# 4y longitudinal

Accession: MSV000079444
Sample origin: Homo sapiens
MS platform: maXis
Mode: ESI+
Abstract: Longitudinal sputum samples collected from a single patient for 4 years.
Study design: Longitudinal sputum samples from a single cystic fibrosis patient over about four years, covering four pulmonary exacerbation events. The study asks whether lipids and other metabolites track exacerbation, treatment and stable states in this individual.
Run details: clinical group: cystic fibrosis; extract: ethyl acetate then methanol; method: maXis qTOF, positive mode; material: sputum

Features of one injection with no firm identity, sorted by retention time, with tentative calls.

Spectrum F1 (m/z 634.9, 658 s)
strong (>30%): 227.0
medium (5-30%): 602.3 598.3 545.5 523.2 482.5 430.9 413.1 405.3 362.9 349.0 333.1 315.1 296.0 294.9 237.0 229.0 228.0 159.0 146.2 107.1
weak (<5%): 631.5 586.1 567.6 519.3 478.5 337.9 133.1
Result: Reads as inorganic or metal-containing ion. A better scan would help confirm this.

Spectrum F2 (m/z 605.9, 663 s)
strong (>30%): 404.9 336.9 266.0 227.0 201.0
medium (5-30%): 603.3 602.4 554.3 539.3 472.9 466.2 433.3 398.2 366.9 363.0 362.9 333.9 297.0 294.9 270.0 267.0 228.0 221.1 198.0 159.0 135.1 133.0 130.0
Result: Reads as inorganic or metal-containing ion.

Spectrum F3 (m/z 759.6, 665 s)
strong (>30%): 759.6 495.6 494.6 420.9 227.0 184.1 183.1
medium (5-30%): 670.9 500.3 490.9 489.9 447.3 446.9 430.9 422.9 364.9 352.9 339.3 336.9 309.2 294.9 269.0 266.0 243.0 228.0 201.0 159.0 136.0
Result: Ion formula probably C42H84N2O7P+. This ion alone may not settle the call.

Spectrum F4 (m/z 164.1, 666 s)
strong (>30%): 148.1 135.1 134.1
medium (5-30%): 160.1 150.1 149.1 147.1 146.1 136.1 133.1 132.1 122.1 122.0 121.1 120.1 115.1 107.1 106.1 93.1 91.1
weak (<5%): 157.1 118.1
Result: C11H18N+; most likely C11H17N as [M+H]+. No structure assigned.

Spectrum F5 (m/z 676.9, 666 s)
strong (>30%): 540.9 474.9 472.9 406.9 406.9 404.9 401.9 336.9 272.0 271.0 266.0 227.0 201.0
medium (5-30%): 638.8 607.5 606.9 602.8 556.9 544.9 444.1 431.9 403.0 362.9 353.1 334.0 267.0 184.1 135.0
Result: Reads as inorganic or metal-containing ion.

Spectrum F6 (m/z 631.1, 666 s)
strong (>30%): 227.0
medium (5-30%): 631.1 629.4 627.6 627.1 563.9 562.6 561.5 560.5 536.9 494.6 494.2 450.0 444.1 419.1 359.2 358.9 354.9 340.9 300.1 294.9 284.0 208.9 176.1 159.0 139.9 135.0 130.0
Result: Reads as inorganic or metal-containing ion.

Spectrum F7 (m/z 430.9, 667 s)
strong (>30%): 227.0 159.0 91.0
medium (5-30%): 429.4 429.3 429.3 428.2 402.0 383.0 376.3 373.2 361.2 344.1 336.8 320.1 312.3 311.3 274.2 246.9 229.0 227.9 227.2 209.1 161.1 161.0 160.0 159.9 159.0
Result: Reads as inorganic or metal-containing ion. A better scan would help confirm this.

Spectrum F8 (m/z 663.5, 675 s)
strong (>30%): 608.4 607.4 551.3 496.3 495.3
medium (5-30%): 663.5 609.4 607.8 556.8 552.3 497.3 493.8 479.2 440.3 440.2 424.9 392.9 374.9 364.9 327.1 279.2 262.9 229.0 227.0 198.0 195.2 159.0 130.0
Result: [M+H]+ of C42H63O4P; best candidate, uncertain: Tris(2,4-di-tert-butylphenyl)phosphate, CC(C)(C)c1ccc(OP(=O)(Oc2ccc(C(C)(C)C)cc2C(C)(C)C)Oc2ccc(C(C)(C)C)cc2C(C)(C)C)c(C(C)(C)C)c1.

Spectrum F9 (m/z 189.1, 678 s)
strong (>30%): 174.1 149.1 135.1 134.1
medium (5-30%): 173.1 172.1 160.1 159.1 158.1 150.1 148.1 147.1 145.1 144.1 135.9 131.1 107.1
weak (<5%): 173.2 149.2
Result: Composition C12H17N2+; not identified further. A better scan would help confirm this.

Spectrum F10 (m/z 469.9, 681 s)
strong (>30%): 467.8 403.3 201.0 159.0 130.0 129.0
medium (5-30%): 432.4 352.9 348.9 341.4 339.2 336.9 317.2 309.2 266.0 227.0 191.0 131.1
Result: Reads as inorganic or metal-containing ion.

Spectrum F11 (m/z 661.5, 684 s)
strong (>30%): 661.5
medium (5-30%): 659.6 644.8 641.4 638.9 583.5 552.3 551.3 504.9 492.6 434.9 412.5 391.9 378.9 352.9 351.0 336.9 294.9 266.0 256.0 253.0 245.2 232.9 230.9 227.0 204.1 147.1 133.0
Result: Reads as inorganic or metal-containing ion.

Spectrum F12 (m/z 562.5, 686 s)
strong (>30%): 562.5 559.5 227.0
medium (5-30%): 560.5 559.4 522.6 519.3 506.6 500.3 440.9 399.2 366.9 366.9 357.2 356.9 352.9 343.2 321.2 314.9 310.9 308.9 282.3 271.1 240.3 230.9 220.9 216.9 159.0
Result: Reads as inorganic or metal-containing ion.

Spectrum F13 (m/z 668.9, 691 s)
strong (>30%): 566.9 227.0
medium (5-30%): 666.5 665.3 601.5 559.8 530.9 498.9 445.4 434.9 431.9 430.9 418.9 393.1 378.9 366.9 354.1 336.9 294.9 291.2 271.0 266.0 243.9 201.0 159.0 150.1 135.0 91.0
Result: Reads as inorganic or metal-containing ion.

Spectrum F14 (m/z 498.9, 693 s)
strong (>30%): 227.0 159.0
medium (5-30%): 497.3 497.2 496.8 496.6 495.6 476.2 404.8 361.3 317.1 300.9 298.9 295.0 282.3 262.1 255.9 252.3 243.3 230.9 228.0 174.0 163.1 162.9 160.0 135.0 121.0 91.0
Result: Reads as inorganic or metal-containing ion.

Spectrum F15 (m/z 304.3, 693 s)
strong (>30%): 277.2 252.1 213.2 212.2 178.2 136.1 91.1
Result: Composition C21H38N+; not identified further.

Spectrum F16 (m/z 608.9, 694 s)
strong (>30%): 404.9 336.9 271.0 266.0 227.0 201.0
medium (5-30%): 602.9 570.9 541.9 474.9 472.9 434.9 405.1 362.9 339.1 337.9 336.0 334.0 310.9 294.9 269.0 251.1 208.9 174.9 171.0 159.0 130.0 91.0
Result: Reads as inorganic or metal-containing ion.

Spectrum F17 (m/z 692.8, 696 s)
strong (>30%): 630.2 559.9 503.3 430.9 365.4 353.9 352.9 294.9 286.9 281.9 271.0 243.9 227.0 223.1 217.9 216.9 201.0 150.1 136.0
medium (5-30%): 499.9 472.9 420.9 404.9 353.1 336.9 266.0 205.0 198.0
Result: Reads as inorganic or metal-containing ion.

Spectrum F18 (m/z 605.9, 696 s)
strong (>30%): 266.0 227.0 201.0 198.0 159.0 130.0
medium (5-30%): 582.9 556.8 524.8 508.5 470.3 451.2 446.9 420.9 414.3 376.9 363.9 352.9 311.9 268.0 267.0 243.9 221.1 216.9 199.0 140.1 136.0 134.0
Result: Reads as inorganic or metal-containing ion.

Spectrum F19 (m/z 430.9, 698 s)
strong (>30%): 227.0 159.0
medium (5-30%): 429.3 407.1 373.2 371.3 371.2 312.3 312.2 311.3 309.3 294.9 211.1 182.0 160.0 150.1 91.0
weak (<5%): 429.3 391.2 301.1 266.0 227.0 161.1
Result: Reads as inorganic or metal-containing ion.
